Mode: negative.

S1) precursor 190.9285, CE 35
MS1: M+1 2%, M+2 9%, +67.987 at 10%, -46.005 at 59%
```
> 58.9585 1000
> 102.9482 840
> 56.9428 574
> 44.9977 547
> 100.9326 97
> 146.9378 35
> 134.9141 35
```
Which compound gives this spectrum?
Likely inorganic or metal-containing ion. Confidence 0.80. Retention time: 14.2 min.

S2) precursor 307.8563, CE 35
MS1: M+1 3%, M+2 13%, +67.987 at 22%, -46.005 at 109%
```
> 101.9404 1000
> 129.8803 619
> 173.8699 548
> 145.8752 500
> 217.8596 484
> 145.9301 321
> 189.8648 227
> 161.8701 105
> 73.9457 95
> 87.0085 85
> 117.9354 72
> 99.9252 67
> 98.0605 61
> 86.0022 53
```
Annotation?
Likely inorganic or metal-containing ion. Confidence 0.80. Retention time: 14.2 min.

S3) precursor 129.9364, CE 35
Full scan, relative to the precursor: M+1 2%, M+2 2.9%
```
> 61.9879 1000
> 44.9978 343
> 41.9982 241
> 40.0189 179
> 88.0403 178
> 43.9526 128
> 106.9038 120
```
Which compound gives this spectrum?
No annotation. Retention time: 14.2 min.

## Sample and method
Organism or sample type: Homo sapiens
Acquired on: Thermo Orbitrap Fusion Lumos Tribrid
Study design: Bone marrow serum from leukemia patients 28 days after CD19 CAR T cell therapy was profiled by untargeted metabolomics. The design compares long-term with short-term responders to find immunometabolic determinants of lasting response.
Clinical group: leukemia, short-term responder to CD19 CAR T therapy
Material: bone marrow serum
Method: reversed-phase negative
Treatment: CD19 CAR T cell therapy
Time: day 28 after CAR T infusion
Project: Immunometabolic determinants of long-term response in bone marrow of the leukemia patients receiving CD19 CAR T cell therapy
